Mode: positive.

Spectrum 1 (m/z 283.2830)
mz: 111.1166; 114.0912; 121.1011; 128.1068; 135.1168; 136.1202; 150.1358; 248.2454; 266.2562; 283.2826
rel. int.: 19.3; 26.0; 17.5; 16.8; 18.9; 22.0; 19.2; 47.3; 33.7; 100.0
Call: Tentative composition C18H36NO+. The selected precursor is its M+1 isotope peak. Elutes at 538 s.

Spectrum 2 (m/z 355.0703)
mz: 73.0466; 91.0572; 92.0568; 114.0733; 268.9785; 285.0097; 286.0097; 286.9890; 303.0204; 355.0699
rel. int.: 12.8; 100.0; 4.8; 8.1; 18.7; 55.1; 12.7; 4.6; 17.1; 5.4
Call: Reads as siloxane background ion. Elutes at 541 s.

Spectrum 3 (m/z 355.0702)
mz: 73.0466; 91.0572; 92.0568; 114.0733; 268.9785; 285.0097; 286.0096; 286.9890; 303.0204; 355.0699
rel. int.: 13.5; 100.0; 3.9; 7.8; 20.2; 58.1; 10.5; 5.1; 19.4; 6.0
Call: Reads as siloxane background ion. Elutes at 542 s.

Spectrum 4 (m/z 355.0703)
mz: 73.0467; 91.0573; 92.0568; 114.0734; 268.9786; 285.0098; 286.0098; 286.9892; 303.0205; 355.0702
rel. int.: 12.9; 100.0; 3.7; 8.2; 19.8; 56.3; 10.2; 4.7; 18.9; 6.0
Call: Reads as siloxane background ion. Elutes at 543 s.

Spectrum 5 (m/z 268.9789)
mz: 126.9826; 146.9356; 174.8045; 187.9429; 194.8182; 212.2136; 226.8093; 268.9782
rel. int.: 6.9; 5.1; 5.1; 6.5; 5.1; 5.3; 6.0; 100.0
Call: Reads as inorganic or metal-containing ion. Elutes at 544 s.

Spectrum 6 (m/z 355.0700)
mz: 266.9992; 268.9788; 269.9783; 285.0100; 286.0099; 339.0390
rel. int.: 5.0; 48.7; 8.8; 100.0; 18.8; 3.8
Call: Reads as siloxane background ion. Elutes at 544 s.

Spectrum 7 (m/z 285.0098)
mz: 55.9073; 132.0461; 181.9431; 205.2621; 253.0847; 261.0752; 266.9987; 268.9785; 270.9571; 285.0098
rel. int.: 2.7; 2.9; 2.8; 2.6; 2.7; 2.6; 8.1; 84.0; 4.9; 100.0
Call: Reads as inorganic or metal-containing ion. Elutes at 546 s.

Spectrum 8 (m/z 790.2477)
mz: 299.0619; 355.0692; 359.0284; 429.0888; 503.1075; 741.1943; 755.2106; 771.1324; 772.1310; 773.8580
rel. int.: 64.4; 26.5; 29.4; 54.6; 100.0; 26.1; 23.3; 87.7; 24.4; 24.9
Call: Reads as siloxane background ion. Elutes at 548 s.

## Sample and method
Organism: Cyanobacteria
Mass spectrometer: LTQ Orbitrap Elite
Preparation in this study: LTQ Orbitrap Elite, high-resolution Orbitrap readout; targeted and DDA MS2 and MS3 with HCD and CID fragmentation.
Material: toronamide
Method: DDA MS3
Run type: standard
Title: Toronamide high-resolution MS2 and MS3
